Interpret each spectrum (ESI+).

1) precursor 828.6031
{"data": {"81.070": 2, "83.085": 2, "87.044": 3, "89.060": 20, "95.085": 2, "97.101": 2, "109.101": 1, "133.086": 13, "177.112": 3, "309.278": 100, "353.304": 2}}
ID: [M+NH4]+ of C42H82O14; a weak lead is CCCCCCCCC=CCCCCCCCC(=O)OCCOCCOCCOCCOCCOCCOCCOCCOCCOCCOCCOCCO or something close to it. tR 6.6 min.
Peak formulas, by exact mass: 309.278: C20H37O2+; 133.086: C6H13O3+; 89.060: C4H9O2+
Ranked candidates for C42H82O14 [M+NH4]+: CCCCCCCCC=CCCCCCCCC(=O)OCCOCCOCCOCCOCCOCCOCCOCCOCCOCCOCCOCCO (0.68); something else (0.32)

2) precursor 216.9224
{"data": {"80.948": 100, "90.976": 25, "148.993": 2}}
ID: Probably not a sample metabolite as such: salt cluster ion, C2H2O4ClNa4+. tR 6.6 min.

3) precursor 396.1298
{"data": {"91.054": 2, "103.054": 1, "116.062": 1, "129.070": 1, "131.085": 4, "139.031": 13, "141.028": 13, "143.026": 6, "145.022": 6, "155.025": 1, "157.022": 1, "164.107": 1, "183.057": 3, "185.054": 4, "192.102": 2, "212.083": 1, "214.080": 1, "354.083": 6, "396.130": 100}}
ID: Neutral losses: C3H6 to 354.083. Low-mass fragments fit 131.085 C10H11+, 129.070 C10H9+, 103.054 C8H7+, 91.054 C7H7+. Possible markers: 91.054 (benzyl or tropylium). tR 6.6 min.

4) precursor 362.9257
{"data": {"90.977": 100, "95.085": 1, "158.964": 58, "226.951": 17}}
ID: Probably not a sample metabolite as such: salt cluster ion, C5H5O10Na6+. tR 6.7 min.

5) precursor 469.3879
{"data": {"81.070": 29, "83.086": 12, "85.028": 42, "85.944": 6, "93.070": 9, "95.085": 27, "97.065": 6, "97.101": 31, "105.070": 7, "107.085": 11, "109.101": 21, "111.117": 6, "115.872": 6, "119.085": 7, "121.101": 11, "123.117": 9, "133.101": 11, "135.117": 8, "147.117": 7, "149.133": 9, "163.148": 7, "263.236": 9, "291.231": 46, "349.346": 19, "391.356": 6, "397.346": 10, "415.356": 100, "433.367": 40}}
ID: Ion formula probably C28H53O5+. tR 6.7 min.
Peak formulas, by exact mass: 433.367: C28H49O3+ (2 H2O lost); 415.356: C28H47O2+ (3 H2O lost); 397.346: C28H45O+ (H8O4 lost); 391.356: C26H47O2+ (C2H6O3 lost); 349.346: C24H45O+; 263.236: C18H31O+; 163.148: C12H19+; 149.133: C11H17+; 147.117: C11H15+; 135.117: C10H15+; 133.101: C10H13+; 123.117: C9H15+; 121.101: C9H13+; 119.085: C9H11+; 111.117: C8H15+; 109.101: C8H13+; 107.085: C8H11+; 105.070: C8H9+; 97.101: C7H13+; 97.065: C6H9O+; 95.085: C7H11+; 93.070: C7H9+; 85.028: C4H5O2+; 83.086: C6H11+; 81.070: C6H9+

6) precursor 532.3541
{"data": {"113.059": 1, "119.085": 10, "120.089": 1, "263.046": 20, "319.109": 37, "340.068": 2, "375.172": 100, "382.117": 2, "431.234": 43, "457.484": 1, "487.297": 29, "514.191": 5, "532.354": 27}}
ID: Ion formula probably C31H48NO6+. What was isolated is the M+2 isotope of that ion. tR 6.7 min.

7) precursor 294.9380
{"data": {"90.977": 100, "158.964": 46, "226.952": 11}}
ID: Reads as inorganic or metal-containing ion. tR 6.7 min.

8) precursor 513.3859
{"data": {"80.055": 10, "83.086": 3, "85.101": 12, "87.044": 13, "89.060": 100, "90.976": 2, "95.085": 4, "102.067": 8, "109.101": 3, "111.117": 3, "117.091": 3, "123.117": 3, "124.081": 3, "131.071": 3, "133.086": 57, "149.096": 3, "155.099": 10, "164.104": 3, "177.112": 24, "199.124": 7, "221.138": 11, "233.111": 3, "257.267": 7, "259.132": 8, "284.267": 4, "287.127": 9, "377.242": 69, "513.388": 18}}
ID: Low-mass fragments fit 89.060 C4H9O2+, 87.044 C4H7O2+, 85.101 C6H13+. Possible markers: 89.060 (polyethylene glycol unit). tR 6.7 min.

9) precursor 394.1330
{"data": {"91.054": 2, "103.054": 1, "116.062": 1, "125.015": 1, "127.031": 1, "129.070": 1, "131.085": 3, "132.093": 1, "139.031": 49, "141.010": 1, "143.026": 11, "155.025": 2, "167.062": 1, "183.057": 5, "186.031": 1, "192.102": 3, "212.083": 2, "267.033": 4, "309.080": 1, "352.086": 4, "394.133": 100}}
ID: Low-mass fragments fit 131.085 C10H11+. Tentative formulas, best first: C21H26Cl2NO2+ (score 0.28, explains 100%). tR 6.8 min.

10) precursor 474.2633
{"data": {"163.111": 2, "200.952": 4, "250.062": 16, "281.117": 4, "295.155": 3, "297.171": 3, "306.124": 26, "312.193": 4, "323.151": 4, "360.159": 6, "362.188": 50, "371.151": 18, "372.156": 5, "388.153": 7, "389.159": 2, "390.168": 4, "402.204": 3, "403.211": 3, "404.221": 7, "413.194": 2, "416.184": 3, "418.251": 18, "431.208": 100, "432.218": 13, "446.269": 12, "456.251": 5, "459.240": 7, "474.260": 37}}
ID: Ion formula probably C30H36NO4+. tR 6.8 min.
Peak formulas, by exact mass: 474.260: C30H36NO4+ precursor; 456.251: C30H34NO3+ (H2O lost); 446.269: C29H36NO3+ (CO lost); 432.218: C27H30NO4+ (C3H6 lost); 431.208: C27H29NO4+•; 418.251: C28H34O3+•; 404.221: C26H30NO3+ (C4H6O lost); 390.168: C24H24NO4+ (C6H12 lost); 388.153: C24H22NO4+ (C6H14 lost); 371.151: C24H21NO3+•; 362.188: C24H26O3+•; 360.159: C23H22NO3+; 306.124: C20H18O3+•; 281.117: C18H17O3+; 250.062: C16H10O3+•

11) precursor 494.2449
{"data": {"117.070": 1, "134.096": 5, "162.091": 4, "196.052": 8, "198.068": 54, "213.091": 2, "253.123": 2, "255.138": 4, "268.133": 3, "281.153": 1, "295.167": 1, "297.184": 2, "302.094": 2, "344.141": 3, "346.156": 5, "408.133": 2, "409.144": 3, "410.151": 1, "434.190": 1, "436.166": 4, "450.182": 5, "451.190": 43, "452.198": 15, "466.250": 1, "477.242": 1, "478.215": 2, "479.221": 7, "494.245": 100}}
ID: Neutral losses: C3H6 to 452.198. Low-mass fragments fit 134.096 C9H12N+. Tentative formulas, best first: C29H37NO4P+ (score 0.10, explains 100%). tR 6.8 min.

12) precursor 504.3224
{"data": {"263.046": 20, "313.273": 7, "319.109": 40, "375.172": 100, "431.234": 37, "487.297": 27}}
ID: Tentatively CC(C)(C)c1cc2c(c(C(C)(C)C)c1)OP(=O)(O)Oc1c(cc(C(C)(C)C)cc1C(C)(C)C)C2 (C29H43O4P, [M+NH4]+). tR 6.8 min.
Peak formulas, by exact mass: 487.297: C29H44O4P+ (NH3 lost); 431.234: C25H36O4P+ (C4H11N lost); 375.172: C21H28O4P+; 319.109: C17H20O4P+; 263.046: C13H12O4P+
Ranked candidates for C29H43O4P [M+NH4]+: CC(C)(C)c1cc2c(c(C(C)(C)C)c1)OP(=O)(O)Oc1c(cc(C(C)(C)C)cc1C(C)(C)C)C2 (0.63); something else (0.37)

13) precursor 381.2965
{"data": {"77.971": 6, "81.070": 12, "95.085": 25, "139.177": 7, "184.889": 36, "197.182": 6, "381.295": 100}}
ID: Low-mass fragments fit 95.085 C7H11+, 81.070 C6H9+. tR 6.9 min.

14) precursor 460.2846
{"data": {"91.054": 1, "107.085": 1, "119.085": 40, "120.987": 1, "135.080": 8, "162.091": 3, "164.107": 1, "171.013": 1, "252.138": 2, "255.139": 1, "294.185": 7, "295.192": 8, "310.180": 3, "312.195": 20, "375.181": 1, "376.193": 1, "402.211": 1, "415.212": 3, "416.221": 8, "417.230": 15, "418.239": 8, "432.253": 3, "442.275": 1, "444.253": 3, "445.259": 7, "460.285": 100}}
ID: Ion formula probably C30H38NO3+. A better scan would help confirm this. tR 6.9 min.
Peak formulas, by exact mass: 460.285: C30H38NO3+ precursor; 445.259: C29H35NO3+•; 444.253: C29H34NO3+ (CH4 lost); 432.253: C28H34NO3+ (C2H4 lost); 418.239: C27H32NO3+ (C3H6 lost); 417.230: C27H31NO3+•; 416.221: C27H30NO3+ (C3H8 lost); 312.195: C20H26NO2+; 310.180: C20H24NO2+; 295.192: C20H25NO+•; 294.185: C20H24NO+; 252.138: C17H18NO+; 162.091: C10H12NO+; 135.080: C9H11O+; 119.085: C9H11+

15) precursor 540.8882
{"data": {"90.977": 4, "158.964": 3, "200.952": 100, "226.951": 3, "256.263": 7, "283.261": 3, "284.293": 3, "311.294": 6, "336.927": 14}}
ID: Reads as inorganic or metal-containing ion. tR 7.0 min.

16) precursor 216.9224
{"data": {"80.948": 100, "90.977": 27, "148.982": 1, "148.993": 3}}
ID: Probably not a sample metabolite as such: salt cluster ion, C2H2O4ClNa4+. tR 7.0 min.

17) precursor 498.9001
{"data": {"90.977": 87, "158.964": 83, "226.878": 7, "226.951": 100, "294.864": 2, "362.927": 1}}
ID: Probably not a sample metabolite as such: salt cluster ion, C7H3O10F6Na6+. tR 7.0 min.

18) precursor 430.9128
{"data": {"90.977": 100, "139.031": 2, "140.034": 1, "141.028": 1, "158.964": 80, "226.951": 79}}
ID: Probably not a sample metabolite as such: salt cluster ion, C6H6O12Na7+. tR 7.0 min.

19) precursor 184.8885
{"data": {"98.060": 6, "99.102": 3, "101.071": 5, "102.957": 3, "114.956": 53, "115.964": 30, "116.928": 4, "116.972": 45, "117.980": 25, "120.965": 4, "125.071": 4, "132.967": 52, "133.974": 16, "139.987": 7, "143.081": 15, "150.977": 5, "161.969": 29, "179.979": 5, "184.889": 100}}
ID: Reads as inorganic or metal-containing ion. tR 7.1 min.

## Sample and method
Source: Homo sapiens
Instrument: Q Exactive
Sample: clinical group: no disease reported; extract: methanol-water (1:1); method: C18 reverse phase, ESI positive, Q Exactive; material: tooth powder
Study: phase2 1000 teeth
